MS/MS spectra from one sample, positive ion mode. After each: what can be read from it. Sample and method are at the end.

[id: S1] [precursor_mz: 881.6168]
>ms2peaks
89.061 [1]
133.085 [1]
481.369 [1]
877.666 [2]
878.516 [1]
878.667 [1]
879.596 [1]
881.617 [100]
Ion formula probably C44H90NaO15+. This ion alone may not settle the call. Retention time: 452 s.

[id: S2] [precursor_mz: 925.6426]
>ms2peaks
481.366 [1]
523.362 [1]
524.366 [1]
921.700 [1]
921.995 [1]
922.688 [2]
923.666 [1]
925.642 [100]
Ion formula probably C46H94NaO16+. This ion alone may not settle the call. Retention time: 452 s.

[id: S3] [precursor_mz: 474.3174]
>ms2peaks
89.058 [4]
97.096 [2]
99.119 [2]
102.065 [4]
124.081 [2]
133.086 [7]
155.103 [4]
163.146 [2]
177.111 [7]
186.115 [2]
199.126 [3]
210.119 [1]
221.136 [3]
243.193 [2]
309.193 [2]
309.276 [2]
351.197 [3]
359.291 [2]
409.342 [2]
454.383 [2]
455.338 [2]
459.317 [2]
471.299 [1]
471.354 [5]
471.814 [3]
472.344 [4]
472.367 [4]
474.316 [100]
Small ions: 133.086 C6H13O3+. No confident formula. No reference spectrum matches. Retention time: 452 s.

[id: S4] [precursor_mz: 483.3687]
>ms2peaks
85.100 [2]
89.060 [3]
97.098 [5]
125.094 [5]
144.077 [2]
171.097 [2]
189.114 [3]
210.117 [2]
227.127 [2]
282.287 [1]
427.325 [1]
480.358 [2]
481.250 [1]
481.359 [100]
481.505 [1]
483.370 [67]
Ion formula probably C28H51O6+. This scan alone may not settle the call. Some main peaks are unassigned, so the spectrum may be mixed. Retention time: 455 s.

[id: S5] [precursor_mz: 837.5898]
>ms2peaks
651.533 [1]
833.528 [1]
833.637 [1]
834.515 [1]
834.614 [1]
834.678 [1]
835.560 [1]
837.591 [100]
Ion formula probably C42H86NaO14+. This ion alone may not settle the call. Retention time: 456 s.

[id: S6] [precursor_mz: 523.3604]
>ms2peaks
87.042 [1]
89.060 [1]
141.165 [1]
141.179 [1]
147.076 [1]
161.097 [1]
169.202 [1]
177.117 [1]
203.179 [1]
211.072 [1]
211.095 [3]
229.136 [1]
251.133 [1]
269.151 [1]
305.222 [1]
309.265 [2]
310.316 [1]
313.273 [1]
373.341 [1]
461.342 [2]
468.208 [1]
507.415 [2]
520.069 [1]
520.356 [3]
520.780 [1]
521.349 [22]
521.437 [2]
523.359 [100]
Ion formula probably C28H52NaO7+. This scan alone may not settle the call. Retention time: 456 s.

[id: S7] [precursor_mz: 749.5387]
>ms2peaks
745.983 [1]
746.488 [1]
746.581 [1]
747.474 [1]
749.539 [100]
Ion formula probably C38H78NaO12+. This ion alone may not settle the call. Retention time: 457 s.

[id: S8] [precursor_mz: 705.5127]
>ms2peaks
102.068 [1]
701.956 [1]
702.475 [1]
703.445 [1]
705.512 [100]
Ion formula probably C36H74NaO11+. This ion alone may not settle the call. Retention time: 457 s.

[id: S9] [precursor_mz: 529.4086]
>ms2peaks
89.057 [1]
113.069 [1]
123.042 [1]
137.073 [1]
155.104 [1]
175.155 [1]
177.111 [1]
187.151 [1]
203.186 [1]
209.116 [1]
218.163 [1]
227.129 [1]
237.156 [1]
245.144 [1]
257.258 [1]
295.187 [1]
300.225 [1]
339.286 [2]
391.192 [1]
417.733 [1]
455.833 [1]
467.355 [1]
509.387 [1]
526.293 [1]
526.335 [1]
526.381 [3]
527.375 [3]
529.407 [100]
Ion formula probably C28H58NaO7+. This ion alone may not settle the call. Retention time: 457 s.

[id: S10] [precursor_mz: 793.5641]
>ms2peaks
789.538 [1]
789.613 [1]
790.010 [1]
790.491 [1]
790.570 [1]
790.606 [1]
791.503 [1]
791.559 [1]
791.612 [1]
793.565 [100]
Ion formula probably C40H82NaO13+. This ion alone may not settle the call. Retention time: 457 s.

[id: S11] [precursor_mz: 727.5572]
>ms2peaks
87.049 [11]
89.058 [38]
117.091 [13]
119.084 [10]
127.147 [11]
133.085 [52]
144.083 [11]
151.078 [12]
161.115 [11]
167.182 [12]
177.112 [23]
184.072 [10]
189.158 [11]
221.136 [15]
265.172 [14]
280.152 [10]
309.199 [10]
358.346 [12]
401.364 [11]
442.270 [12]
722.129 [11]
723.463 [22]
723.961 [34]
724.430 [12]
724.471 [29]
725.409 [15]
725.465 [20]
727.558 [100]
Ion formula probably C38H79O12+. Retention time: 458 s.

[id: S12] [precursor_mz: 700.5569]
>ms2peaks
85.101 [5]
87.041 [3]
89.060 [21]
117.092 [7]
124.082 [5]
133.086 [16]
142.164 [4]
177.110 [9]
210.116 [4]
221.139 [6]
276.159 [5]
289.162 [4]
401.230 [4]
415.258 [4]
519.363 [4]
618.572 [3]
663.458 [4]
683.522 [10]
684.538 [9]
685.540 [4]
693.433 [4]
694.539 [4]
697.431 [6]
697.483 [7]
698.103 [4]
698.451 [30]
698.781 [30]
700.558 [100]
Ion formula probably C36H78NO11+. This scan alone may not settle the call. Retention time: 458 s.

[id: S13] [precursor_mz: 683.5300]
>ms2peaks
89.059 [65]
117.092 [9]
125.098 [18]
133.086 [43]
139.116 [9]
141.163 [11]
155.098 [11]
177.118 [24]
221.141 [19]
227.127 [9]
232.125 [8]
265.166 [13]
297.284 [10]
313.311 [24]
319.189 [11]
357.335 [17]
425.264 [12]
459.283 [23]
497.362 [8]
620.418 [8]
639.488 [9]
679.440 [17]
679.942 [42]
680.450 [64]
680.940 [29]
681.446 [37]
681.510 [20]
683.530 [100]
Ion C36H75O11+, likely [M+H]+ of C36H74O11; structure open. Retention time: 458 s.

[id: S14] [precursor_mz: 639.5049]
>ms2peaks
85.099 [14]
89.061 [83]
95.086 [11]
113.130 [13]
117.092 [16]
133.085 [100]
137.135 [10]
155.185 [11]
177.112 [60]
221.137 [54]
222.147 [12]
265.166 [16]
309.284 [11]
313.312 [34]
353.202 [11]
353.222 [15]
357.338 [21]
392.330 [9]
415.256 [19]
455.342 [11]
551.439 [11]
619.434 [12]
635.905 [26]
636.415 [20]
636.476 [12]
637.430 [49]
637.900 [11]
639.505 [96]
Ion formula probably C34H71O10+. Retention time: 459 s.

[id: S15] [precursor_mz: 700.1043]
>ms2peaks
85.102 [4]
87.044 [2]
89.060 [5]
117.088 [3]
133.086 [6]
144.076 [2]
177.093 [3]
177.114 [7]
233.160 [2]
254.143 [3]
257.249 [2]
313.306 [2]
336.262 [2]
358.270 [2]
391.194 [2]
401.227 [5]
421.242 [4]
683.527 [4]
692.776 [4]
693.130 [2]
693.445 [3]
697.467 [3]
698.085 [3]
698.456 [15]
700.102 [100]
Small ions: 144.076 C5H10N3O2+, 133.086 C6H13O3+, 89.060 C4H9O2+, 87.044 C4H7O2+, 85.102 C6H13+. No confident formula. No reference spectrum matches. Retention time: 459 s.

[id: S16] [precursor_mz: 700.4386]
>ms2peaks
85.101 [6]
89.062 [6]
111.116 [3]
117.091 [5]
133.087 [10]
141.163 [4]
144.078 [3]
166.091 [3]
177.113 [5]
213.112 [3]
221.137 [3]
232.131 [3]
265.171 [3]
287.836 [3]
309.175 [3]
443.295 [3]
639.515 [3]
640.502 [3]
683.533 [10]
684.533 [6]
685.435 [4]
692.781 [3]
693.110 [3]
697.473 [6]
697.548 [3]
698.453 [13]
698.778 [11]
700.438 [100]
Small ions: 141.163 C10H21+, 111.116 C8H15+, 85.101 C6H13+. No confident formula. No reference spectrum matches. Retention time: 460 s.

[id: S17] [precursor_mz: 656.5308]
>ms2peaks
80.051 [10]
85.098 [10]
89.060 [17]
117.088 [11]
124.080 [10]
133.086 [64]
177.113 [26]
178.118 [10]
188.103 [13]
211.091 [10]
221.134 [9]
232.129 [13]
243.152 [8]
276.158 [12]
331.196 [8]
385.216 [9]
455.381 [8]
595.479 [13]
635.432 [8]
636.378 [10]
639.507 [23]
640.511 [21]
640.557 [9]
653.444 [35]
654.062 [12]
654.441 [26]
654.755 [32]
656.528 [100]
Ion C34H74NO10+, likely [M+NH4]+ of C34H70O10; structure open. Retention time: 460 s.

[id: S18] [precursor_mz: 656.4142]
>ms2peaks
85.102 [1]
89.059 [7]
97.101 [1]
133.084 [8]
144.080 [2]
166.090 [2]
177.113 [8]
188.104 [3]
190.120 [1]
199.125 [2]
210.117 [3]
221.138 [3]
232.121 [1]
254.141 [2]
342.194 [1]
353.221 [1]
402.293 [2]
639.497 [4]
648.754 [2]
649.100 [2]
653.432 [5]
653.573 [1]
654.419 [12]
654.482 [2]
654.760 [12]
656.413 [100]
Small ions: 144.080 C10H10N+, 97.101 C7H13+, 89.059 C4H9O2+, 85.102 C6H13+. No confident formula. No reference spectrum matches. Retention time: 462 s.

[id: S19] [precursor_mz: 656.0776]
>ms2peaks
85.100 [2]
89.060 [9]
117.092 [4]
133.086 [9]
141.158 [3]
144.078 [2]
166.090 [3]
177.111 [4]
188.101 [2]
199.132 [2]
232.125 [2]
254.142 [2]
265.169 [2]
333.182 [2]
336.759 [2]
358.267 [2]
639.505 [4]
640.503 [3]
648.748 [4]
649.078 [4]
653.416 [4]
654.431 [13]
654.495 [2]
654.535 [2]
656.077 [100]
Small ions: 133.086 C6H13O3+, 89.060 C4H9O2+, 85.100 C6H13+. No confident formula. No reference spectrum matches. Retention time: 463 s.
